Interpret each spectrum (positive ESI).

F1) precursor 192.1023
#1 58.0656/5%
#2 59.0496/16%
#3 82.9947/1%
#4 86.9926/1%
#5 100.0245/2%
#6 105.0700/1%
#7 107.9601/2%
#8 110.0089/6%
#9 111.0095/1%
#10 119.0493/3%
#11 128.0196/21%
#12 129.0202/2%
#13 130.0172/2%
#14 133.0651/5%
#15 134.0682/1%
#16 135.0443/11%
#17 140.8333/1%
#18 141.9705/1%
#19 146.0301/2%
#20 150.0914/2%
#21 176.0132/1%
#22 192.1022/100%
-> The ion is C11H14NO2+. This ion alone may not settle the call. RT = 2.2 min.
Annotated peaks: m/z 58.0656 C3H8N+ | m/z 59.0496 C3H7O+ | m/z 105.0700 C8H9+ | m/z 119.0493 C8H7O+ | m/z 133.0651 C9H9O+ | m/z 135.0443 C8H7O2+ | m/z 150.0914 C9H12NO+ | m/z 192.1022 C11H14NO2+ precursor

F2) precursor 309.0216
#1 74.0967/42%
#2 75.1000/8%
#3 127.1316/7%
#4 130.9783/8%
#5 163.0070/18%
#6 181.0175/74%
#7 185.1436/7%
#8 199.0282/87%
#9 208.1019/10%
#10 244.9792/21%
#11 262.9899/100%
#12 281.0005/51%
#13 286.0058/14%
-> Probably not a sample metabolite as such: calcium adduct ion, CaC11H13N2O4S+. RT = 2.5 min

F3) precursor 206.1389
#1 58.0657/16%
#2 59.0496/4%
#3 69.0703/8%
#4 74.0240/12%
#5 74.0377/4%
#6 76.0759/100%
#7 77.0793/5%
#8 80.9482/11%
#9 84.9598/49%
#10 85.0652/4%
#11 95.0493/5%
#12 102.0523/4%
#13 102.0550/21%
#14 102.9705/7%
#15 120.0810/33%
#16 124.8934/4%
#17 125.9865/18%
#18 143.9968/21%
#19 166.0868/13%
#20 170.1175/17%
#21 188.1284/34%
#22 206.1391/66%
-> Tentatively Dexpanthenol, CC(C)(CO)C(O)C(=O)NCCCO (C9H19NO4, [M+H]+). RT = 0.6 min.
Annotated peaks: m/z 58.0657 C3H8N+ | m/z 69.0703 C5H9+ | m/z 74.0240 C2H4NO2+ | m/z 76.0759 C3H10NO+ | m/z 85.0652 C5H9O+ | m/z 95.0493 C6H7O+ | m/z 102.0550 C4H8NO2+ | m/z 120.0810 C8H10N+ | m/z 170.1175 C9H16NO2+ | m/z 188.1284 C9H18NO3+ | m/z 206.1391 C9H20NO4+ precursor
Possible structures for C9H19NO4 [M+H]+ (probability): Dexpanthenol, CC(C)(CO)C(O)C(=O)NCCCO, p=0.57 | 2,4-dihydroxy-2-(3-hydroxypropylamino)-3,3-dimethylbutanal, CC(C)(CO)C(O)(C=O)NCCCO, p=0.03 | none of these, p=0.40

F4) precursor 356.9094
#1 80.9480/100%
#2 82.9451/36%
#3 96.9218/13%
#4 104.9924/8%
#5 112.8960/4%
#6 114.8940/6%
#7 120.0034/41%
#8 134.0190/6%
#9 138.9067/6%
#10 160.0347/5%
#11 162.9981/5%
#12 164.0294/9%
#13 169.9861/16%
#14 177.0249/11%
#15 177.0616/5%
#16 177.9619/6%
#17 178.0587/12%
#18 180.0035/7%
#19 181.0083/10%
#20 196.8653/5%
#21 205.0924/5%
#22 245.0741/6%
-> Likely inorganic or metal-containing ion. This scan alone may not settle the call. RT = 0.2 min

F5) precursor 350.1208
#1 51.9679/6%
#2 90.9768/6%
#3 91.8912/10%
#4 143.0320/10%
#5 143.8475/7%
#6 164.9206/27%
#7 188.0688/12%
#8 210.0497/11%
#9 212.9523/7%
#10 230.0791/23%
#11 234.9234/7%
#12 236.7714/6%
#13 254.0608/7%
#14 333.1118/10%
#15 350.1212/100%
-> Tentative composition C15H21NNaO7+. This scan alone may not settle the call. RT = 0.5 min

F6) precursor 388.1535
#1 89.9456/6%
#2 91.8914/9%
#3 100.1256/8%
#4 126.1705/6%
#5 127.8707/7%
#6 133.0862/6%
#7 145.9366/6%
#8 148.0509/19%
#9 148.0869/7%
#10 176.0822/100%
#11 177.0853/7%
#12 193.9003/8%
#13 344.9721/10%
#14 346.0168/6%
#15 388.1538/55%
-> Fragments with one fitting formula: 148.0869 C8H10N3+, 133.0862 C6H13O3+. RT = 2.6 min

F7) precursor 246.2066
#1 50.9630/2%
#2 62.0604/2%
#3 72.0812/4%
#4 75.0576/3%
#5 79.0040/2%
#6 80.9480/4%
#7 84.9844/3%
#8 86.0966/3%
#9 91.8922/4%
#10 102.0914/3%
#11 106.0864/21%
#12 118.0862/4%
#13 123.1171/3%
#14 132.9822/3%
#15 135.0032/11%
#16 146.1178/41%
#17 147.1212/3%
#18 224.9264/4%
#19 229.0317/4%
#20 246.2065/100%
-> Ion C13H28NO3+, likely [M+H]+ of C13H27NO3; structure open. RT = 0.4 min.
Annotated peaks: m/z 62.0604 C2H8NO+ | m/z 72.0812 C4H10N+ | m/z 86.0966 C5H12N+ | m/z 102.0914 C5H12NO+ | m/z 106.0864 C4H12NO2+ | m/z 118.0862 C5H12NO2+ | m/z 123.1171 C9H15+ | m/z 146.1178 C7H16NO2+ | m/z 246.2065 C13H28NO3+ precursor
Possible structures (probability): CC1(C)CC(O)CC(C)(C)N1CCOCCO as [M+H]+ (in silico), p=0.16 | CC1(C)CC(O)CC(C)(C)N1C(C)(O)CCO as [M+H]+, p=0.04 | CC(C)(O)CON1C(C)(C)CC(O)CC1(C)C as [M+H]+, p=0.04 | CC1(C)CC(O)CC(C)(C)[N+]1(CCO)CCO as [M]+, p=0.03 | none of these, p=0.73

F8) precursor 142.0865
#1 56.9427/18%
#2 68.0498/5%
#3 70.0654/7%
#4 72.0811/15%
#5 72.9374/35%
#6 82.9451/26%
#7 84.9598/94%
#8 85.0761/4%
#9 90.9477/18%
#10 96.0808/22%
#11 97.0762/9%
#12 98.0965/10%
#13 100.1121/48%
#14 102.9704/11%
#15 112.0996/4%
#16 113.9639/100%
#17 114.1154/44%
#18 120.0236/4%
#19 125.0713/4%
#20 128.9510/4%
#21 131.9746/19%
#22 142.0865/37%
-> Ion C7H12NO2+, likely [M+H]+ of C7H11NO2; structure open. Much of the strong signal is not assigned to this ion. RT = 0.4 min

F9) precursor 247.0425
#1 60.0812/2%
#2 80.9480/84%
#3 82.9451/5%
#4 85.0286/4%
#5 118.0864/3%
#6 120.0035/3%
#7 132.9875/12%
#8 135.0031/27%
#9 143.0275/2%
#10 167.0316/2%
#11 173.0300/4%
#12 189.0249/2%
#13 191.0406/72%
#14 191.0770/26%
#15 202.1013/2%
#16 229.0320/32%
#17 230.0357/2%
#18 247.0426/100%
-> Tentative composition C7H12NaO8+. The call may need more than this one scan. Much of the strong signal is not assigned to this ion. RT = 0.3 min

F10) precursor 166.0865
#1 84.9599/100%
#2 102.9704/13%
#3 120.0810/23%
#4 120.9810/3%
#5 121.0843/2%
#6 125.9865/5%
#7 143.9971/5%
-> The ion is C9H12NO2+. Much of the strong signal is not assigned to this ion. RT = 0.7 min

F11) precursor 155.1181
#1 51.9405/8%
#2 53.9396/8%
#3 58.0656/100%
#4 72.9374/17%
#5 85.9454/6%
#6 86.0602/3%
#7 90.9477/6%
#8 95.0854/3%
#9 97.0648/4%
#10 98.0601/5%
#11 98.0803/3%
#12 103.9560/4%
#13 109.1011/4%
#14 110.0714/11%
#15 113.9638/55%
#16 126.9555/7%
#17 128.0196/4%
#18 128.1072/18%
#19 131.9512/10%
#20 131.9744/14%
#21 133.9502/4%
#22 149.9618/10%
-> Ion C8H15N2O+, likely [M+H]+ of C8H14N2O; structure open. RT = 2.0 min.
Annotated peaks: m/z 58.0656 C3H8N+ | m/z 98.0601 C5H8NO+ | m/z 128.1072 C7H14NO+
Possible structures for C8H14N2O [M+H]+ (probability): N-(2-cyanopropan-2-yl)-2-methylpropanamide, CC(C)C(=O)NC(C)(C)C#N, p=0.09 | N-(1-cyanopropyl)butanamide, CCCC(=O)NC(C#N)CC, p=0.07 | N-(1-cyanopropyl)-2-methylpropanamide, CCC(C#N)NC(=O)C(C)C, p=0.06 | none of these, p=0.78

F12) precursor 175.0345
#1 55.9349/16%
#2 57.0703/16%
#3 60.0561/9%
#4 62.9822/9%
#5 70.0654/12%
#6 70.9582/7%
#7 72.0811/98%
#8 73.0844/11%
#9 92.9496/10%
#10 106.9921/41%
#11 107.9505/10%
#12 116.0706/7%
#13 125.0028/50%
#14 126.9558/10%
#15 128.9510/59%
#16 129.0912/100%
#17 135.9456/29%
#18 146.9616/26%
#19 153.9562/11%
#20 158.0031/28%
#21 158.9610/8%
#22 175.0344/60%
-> Unknown. RT = 1.2 min

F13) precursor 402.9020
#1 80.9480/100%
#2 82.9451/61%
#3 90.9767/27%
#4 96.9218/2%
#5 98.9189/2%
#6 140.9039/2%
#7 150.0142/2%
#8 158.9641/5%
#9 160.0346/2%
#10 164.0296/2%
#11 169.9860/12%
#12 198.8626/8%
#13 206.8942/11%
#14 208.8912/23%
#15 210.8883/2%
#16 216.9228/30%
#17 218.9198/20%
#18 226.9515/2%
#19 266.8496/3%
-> Likely inorganic or metal-containing ion. RT = 0.2 min

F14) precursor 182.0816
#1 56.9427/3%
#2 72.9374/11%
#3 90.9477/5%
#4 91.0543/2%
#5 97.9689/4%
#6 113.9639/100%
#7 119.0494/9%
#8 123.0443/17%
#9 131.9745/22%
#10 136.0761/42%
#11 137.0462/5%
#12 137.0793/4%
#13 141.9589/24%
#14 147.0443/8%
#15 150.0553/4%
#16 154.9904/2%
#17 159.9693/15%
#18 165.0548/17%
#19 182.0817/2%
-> The ion is C9H12NO3+. Much of the strong signal is not assigned to this ion. RT = 0.5 min

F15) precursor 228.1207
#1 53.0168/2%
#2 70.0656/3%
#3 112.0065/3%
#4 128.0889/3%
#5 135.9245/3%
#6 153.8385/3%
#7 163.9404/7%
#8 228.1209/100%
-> The ion is C9H19NNaO4+. This ion alone may not settle the call. RT = 0.6 min

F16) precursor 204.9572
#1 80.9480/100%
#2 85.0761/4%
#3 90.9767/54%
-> Likely inorganic or metal-containing ion. This scan alone may not settle the call. RT = 0.2 min

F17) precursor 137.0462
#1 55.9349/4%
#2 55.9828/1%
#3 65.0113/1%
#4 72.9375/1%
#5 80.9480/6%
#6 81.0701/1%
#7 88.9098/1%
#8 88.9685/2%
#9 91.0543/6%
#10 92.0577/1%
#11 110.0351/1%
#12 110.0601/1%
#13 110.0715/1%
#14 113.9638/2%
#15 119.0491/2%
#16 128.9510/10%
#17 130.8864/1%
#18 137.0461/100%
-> The ion is C5H5N4O+. This scan alone may not settle the call. RT = 0.5 min

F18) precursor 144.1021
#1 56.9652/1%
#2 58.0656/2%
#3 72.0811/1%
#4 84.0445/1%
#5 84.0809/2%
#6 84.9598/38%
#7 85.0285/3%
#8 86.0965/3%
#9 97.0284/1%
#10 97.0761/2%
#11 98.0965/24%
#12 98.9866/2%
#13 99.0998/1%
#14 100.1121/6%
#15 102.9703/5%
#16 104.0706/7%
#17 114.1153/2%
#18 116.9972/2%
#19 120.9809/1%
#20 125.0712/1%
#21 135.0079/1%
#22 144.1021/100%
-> The ion is C7H14NO2+. RT = 0.3 min

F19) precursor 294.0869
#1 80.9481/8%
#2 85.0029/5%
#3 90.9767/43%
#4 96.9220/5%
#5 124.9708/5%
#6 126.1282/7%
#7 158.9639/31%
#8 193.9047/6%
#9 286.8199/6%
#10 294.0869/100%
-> The ion is C13H18ClNNaO3+. This ion alone may not settle the call. RT = 2.5 min

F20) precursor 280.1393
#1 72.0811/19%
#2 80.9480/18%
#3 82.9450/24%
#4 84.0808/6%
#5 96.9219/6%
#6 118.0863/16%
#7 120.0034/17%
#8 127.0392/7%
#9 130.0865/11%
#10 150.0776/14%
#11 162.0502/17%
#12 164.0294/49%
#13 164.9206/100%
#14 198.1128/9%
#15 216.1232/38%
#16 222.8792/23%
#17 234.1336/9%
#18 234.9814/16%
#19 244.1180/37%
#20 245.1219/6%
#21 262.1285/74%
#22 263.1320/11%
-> Ion C11H22NO7+, likely [M+H]+ of C11H21NO7; structure open. Much of the strong signal is not assigned to this ion. RT = 0.3 min

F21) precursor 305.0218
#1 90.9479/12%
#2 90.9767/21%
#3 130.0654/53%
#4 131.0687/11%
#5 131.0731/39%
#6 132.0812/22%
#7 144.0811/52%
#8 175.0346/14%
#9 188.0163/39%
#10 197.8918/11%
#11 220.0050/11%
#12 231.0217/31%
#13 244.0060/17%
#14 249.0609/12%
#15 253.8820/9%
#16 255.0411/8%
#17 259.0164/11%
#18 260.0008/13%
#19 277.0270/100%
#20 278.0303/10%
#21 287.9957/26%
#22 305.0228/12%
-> Probably not a sample metabolite as such: iron adduct ion, FeC12H13N2O4+. RT = 1.1 min

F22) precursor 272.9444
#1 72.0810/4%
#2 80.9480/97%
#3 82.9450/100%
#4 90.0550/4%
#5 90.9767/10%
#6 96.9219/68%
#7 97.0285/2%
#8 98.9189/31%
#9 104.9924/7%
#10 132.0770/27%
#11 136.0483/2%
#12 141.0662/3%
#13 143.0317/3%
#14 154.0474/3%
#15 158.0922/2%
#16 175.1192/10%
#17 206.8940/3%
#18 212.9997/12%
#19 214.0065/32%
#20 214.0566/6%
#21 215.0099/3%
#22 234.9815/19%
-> Likely inorganic or metal-containing ion. This scan alone may not settle the call. RT = 0.2 min

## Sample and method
Organism or sample type: Homo sapiens
Mass spectrometer: Q Exactive
Material: serum
Dataset: U19 T1000 Serum Untargeted Metabolomics
